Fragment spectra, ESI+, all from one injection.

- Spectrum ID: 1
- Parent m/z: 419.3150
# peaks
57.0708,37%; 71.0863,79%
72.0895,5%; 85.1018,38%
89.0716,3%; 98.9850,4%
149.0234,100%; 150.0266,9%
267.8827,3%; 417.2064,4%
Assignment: Low-mass fragments fit 85.1018 C6H13+, 71.0863 C5H11+. Eluted at 173 s.

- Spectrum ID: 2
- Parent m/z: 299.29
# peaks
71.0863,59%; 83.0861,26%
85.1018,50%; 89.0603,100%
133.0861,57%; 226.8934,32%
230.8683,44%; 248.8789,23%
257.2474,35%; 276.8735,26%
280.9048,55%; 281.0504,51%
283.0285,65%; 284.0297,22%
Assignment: Low-mass fragments fit 89.0603 C4H9O2+, 85.1018 C6H13+, 83.0861 C6H11+, 71.0863 C5H11+. Commonly read as 89.0603 (polyethylene glycol unit), though other structures fit. Eluted at 177 s.

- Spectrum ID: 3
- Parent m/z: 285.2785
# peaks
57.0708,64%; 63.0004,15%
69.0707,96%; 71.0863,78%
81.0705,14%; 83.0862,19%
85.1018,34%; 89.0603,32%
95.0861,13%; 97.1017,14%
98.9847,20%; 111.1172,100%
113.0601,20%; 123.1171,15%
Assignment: Low-mass fragments fit 111.1172 C8H15+, 97.1017 C7H13+, 89.0603 C4H9O2+, 85.1018 C6H13+, 83.0862 C6H11+, 81.0705 C6H9+, 71.0863 C5H11+, 69.0707 C5H9+. Commonly read as 89.0603 (polyethylene glycol unit), though other structures fit. Eluted at 179 s.

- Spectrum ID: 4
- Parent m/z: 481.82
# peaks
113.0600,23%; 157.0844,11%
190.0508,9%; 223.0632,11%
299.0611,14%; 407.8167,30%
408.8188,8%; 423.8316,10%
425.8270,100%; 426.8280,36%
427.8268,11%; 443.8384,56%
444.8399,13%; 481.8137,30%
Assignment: Likely inorganic or metal-containing ion. Eluted at 184 s.

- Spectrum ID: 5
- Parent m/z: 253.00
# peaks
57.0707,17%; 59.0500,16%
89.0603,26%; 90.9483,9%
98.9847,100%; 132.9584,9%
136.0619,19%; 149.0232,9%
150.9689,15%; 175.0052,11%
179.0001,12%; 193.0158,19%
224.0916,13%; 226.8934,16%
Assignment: Unknown. Eluted at 184 s.

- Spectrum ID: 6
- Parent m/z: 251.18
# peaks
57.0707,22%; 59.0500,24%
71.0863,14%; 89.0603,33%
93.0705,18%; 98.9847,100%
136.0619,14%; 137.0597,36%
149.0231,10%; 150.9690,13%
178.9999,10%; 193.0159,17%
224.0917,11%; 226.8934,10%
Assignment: Low-mass fragments fit 93.0705 C7H9+, 89.0603 C4H9O2+, 71.0863 C5H11+, 59.0500 C3H7O+. Commonly read as 89.0603 (polyethylene glycol unit), though other structures fit. Eluted at 183 s.

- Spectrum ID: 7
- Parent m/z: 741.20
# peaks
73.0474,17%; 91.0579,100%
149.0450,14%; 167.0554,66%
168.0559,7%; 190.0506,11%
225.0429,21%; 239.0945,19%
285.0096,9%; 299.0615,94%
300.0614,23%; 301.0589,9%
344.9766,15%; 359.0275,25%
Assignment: Likely siloxane background ion. Eluted at 184 s.

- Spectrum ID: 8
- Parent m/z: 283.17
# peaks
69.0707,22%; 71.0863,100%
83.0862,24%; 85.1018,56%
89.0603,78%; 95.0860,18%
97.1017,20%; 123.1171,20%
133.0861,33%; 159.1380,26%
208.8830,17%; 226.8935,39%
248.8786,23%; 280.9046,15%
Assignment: Low-mass fragments fit 123.1171 C9H15+, 97.1017 C7H13+, 95.0860 C7H11+, 89.0603 C4H9O2+, 85.1018 C6H13+, 83.0862 C6H11+, 71.0863 C5H11+, 69.0707 C5H9+. Commonly read as 89.0603 (polyethylene glycol unit), though other structures fit. Eluted at 186 s.

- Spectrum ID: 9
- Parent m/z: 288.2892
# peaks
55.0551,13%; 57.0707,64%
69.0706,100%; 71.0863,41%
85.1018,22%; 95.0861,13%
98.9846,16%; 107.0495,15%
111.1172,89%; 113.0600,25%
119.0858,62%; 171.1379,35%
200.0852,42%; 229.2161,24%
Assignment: Low-mass fragments fit 85.1018 C6H13+, 71.0863 C5H11+, 69.0706 C5H9+. Eluted at 183 s.

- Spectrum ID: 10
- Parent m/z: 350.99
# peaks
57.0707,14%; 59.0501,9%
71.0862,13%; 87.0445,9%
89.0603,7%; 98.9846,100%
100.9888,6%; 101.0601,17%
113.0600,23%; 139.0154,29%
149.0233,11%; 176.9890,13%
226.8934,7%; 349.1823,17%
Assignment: Low-mass fragments fit 113.0600 C6H9O2+, 101.0601 C5H9O2+, 89.0603 C4H9O2+, 87.0445 C4H7O2+, 71.0862 C5H11+, 57.0707 C4H9+. Eluted at 187 s.

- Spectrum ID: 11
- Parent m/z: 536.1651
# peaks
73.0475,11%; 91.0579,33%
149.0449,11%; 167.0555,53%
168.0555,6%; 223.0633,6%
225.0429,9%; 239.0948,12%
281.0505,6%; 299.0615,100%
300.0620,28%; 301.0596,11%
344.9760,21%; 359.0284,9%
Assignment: Likely siloxane background ion. Eluted at 178 s.

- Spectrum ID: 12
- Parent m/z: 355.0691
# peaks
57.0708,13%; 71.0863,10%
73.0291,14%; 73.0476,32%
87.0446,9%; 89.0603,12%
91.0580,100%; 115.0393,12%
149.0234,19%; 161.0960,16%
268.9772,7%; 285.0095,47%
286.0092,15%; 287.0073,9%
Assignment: Likely siloxane background ion. Eluted at 182 s.

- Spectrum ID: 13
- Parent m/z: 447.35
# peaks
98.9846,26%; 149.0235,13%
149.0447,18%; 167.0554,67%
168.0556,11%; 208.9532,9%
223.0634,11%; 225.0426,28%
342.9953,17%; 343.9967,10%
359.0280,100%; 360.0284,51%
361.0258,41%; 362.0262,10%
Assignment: Likely siloxane background ion. Eluted at 180 s.

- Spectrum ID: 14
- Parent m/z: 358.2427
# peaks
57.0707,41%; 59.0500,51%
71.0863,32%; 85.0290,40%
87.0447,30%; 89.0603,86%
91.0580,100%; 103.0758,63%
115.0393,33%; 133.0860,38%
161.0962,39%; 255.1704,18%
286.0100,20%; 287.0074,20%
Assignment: Low-mass fragments fit 115.0393 C5H7O3+, 103.0758 C5H11O2+, 89.0603 C4H9O2+, 87.0447 C4H7O2+, 85.0290 C4H5O2+, 71.0863 C5H11+, 59.0500 C3H7O+. Commonly read as 89.0603 (polyethylene glycol unit), though other structures fit. Eluted at 174 s.

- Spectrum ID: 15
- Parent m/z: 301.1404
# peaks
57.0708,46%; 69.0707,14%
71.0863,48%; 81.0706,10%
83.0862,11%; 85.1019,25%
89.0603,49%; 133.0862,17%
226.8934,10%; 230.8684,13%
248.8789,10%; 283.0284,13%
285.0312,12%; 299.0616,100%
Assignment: Low-mass fragments fit 89.0603 C4H9O2+, 85.1019 C6H13+, 83.0862 C6H11+, 81.0706 C6H9+, 71.0863 C5H11+, 69.0707 C5H9+. Commonly read as 89.0603 (polyethylene glycol unit), though other structures fit. Eluted at 177 s.

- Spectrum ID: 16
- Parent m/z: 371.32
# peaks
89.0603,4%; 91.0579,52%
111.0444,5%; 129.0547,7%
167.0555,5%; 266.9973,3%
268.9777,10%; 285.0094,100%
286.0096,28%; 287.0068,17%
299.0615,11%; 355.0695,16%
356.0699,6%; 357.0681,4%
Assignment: Likely siloxane background ion. Eluted at 185 s.

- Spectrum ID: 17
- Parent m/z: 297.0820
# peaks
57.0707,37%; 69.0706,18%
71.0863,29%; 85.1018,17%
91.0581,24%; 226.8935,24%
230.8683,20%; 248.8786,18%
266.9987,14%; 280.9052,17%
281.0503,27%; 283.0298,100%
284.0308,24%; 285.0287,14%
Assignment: Low-mass fragments fit 85.1018 C6H13+, 71.0863 C5H11+, 69.0706 C5H9+. Eluted at 183 s.

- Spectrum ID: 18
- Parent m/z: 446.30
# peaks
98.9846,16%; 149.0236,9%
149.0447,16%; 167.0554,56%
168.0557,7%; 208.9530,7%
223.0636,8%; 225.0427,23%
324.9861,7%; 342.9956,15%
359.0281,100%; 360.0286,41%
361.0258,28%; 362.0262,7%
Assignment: Likely siloxane background ion. Eluted at 174 s.

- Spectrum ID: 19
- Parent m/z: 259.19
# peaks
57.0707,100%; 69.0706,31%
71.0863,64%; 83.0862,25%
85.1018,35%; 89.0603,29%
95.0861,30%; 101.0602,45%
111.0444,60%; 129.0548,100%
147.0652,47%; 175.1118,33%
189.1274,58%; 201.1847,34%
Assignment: Low-mass fragments fit 129.0548 C6H9O3+, 101.0602 C5H9O2+, 95.0861 C7H11+, 89.0603 C4H9O2+, 85.1018 C6H13+, 83.0862 C6H11+, 71.0863 C5H11+, 69.0706 C5H9+. Commonly read as 89.0603 (polyethylene glycol unit), though other structures fit. Eluted at 186 s.

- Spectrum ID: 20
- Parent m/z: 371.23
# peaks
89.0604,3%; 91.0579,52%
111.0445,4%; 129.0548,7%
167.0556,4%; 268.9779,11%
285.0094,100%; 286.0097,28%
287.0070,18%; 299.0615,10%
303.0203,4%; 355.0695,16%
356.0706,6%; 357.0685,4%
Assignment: Likely siloxane background ion. Eluted at 181 s.

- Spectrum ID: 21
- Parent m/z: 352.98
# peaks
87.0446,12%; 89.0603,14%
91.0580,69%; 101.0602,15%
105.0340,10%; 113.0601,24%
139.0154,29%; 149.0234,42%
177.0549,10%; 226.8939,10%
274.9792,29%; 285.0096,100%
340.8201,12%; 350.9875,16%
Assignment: Low-mass fragments fit 113.0601 C6H9O2+, 101.0602 C5H9O2+, 89.0603 C4H9O2+, 87.0446 C4H7O2+. Eluted at 175 s.

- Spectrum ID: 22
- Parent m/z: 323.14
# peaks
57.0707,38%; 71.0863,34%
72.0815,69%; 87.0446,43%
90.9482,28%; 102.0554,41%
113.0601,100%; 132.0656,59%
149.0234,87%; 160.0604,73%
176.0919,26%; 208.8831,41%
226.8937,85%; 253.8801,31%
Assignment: Low-mass fragments fit 132.0656 C5H10NO3+, 113.0601 C6H9O2+, 102.0554 C4H8NO2+, 87.0446 C4H7O2+, 72.0815 C4H10N+, 71.0863 C5H11+, 57.0707 C4H9+. Eluted at 182 s.

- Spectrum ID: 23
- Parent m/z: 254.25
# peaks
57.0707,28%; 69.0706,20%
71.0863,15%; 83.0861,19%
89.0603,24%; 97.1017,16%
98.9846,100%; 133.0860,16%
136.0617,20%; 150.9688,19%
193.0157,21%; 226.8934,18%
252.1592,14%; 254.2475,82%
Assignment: Low-mass fragments fit 97.1017 C7H13+, 83.0861 C6H11+, 71.0863 C5H11+, 69.0706 C5H9+, 57.0707 C4H9+. Eluted at 186 s.

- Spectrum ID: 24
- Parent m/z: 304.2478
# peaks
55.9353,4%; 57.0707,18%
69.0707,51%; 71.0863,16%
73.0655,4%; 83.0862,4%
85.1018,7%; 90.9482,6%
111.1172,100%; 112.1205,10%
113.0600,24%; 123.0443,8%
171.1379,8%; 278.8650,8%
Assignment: Low-mass fragments fit 111.1172 C8H15+, 85.1018 C6H13+, 71.0863 C5H11+, 69.0707 C5H9+. Eluted at 176 s.

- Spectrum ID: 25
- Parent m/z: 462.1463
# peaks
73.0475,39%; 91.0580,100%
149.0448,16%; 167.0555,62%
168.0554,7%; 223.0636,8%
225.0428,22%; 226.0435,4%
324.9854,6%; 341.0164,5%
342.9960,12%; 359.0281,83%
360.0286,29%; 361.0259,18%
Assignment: Likely siloxane background ion. Eluted at 180 s.

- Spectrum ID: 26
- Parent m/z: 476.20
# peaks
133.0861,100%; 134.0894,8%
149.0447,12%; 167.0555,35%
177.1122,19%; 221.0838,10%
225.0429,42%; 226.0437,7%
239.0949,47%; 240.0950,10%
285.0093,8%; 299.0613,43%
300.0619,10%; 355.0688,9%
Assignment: Likely siloxane background ion. Eluted at 173 s.

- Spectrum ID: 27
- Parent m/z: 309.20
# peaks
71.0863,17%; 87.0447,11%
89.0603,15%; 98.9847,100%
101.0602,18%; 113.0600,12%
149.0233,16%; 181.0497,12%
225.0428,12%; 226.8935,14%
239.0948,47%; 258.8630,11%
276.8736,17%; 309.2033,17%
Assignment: Low-mass fragments fit 101.0602 C5H9O2+, 89.0603 C4H9O2+, 87.0447 C4H7O2+, 71.0863 C5H11+. Commonly read as 89.0603 (polyethylene glycol unit), though other structures fit. Eluted at 179 s.

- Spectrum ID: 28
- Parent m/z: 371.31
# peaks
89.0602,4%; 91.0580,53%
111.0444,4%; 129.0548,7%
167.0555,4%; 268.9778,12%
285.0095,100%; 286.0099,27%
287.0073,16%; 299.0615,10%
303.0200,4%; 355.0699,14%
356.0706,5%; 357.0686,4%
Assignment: Likely siloxane background ion. Eluted at 174 s.

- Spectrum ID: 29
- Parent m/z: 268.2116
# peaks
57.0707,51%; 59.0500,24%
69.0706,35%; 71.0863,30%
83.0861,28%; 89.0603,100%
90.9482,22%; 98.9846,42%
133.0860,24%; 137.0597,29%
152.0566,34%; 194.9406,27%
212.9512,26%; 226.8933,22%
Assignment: Low-mass fragments fit 83.0861 C6H11+, 71.0863 C5H11+, 69.0706 C5H9+, 59.0500 C3H7O+, 57.0707 C4H9+. Eluted at 176 s.

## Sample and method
Organism or sample type: Theonella swinhoei
Mass spectrometer: Q Exactive
This injection: material: whole sponge; strain: yellow chemotype
Dataset: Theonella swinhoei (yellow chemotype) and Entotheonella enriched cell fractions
